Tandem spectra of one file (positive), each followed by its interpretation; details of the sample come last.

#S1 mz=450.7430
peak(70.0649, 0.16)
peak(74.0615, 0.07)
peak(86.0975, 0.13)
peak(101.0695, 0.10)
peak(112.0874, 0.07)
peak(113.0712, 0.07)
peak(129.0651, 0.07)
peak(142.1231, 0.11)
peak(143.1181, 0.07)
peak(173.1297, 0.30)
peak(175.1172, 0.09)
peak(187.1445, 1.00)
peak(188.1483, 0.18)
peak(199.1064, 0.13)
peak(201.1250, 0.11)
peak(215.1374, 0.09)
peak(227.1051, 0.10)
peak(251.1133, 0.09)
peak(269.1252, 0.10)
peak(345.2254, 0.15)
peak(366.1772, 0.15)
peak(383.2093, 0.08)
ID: Low-mass fragments fit 143.1181 C7H15N2O+, 142.1231 C8H16NO+, 129.0651 C5H9N2O2+, 113.0712 C5H9N2O+, 70.0649 C4H8N+. It comes off at 3.5 min.

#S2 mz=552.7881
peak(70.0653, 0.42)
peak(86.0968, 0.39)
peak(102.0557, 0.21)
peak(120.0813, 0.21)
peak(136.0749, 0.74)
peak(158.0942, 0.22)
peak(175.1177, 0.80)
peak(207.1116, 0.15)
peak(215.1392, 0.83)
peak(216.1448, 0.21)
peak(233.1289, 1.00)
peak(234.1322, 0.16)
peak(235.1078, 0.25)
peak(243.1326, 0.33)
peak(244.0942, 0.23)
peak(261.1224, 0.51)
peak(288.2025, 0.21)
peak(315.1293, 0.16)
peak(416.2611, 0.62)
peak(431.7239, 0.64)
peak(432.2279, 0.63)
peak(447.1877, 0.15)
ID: Low-mass fragments fit 120.0813 C8H10N+, 86.0968 C5H12N+, 70.0653 C4H8N+. It comes off at 3.6 min.

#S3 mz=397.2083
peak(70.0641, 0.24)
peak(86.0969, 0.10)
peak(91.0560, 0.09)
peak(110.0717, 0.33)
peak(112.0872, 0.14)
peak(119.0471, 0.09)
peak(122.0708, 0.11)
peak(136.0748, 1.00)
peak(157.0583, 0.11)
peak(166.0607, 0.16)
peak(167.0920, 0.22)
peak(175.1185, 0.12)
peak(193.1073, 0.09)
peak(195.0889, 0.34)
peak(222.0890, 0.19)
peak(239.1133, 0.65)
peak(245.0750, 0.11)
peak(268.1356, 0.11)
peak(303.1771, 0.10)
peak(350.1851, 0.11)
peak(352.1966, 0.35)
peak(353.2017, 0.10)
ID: Low-mass fragments fit 122.0708 C6H8N3+, 86.0969 C5H12N+. It comes off at 3.5 min.

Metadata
Source: Homo sapiens
Instrument: maXis
Sample: mdd onset: Before HIV; material: blood plasma; clinical group: HIV+, Lifetime MDD
Study: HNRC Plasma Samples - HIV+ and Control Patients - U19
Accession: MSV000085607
